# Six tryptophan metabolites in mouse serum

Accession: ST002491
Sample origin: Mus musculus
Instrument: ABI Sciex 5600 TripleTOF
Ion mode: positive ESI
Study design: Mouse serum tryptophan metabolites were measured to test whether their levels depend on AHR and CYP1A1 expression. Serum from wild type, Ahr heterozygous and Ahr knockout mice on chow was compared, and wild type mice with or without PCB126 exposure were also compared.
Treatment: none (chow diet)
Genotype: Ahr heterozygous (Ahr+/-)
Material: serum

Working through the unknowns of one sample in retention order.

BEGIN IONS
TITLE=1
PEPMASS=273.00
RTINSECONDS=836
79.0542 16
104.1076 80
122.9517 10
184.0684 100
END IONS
Reads as inorganic or metal-containing ion. A better scan would help confirm this. (p = 0.78)

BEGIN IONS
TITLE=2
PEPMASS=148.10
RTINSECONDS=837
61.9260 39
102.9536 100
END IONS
Reads as inorganic or metal-containing ion. A better scan would help confirm this. (p = 0.78)

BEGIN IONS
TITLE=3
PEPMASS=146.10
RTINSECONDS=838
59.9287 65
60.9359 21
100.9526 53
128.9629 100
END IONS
Reads as inorganic or metal-containing ion. (p = 0.80)

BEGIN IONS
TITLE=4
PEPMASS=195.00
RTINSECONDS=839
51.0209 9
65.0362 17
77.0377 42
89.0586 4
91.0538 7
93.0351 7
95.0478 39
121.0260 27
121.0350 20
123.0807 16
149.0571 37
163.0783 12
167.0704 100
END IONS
Unassigned.

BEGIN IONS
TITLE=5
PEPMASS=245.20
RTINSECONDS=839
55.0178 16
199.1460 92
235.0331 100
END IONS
Reads as inorganic or metal-containing ion. A better scan would help confirm this. (p = 0.78)

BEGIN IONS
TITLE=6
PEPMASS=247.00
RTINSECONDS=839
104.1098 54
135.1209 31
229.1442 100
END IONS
Reads as inorganic or metal-containing ion. A better scan would help confirm this. (p = 0.78)

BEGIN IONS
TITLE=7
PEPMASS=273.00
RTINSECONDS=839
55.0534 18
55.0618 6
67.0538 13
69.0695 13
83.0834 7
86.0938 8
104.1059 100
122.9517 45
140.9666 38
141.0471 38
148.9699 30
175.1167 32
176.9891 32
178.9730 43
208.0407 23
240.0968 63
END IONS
Reads as inorganic or metal-containing ion. A better scan would help confirm this. (p = 0.78)

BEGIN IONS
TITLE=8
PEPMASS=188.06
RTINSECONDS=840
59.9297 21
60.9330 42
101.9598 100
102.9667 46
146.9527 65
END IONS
Reads as inorganic or metal-containing ion. (p = 0.80)

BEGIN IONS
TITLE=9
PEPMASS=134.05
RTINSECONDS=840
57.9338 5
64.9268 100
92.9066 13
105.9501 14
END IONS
Reads as inorganic or metal-containing ion. (p = 0.80)

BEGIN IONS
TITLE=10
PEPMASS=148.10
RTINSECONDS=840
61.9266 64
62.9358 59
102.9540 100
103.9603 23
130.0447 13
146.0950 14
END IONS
Reads as inorganic or metal-containing ion. (p = 0.80)

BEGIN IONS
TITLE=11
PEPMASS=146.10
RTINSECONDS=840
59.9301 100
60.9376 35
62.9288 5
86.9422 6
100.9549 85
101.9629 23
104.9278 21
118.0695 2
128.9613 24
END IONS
Reads as inorganic or metal-containing ion. (p = 0.80)

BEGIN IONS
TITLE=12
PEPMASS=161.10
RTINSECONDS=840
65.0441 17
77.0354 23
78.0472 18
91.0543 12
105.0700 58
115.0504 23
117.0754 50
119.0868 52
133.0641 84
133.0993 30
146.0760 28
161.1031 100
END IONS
No annotation.

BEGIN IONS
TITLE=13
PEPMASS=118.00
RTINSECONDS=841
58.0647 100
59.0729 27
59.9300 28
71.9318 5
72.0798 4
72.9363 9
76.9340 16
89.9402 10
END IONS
Reads as inorganic or metal-containing ion. A better scan would help confirm this. (p = 0.78)

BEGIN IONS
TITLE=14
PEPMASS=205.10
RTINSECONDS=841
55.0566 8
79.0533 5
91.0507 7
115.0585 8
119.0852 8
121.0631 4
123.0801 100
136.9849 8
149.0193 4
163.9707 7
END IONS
Not annotated.

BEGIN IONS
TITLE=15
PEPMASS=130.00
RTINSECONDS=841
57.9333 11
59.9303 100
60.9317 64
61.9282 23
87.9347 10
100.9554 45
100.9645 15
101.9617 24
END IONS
Reads as inorganic or metal-containing ion. (p = 0.80)

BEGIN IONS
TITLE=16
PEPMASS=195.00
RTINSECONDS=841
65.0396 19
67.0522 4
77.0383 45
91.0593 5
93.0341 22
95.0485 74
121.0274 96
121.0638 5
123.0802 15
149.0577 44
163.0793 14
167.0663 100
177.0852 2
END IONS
No confident match or formula.
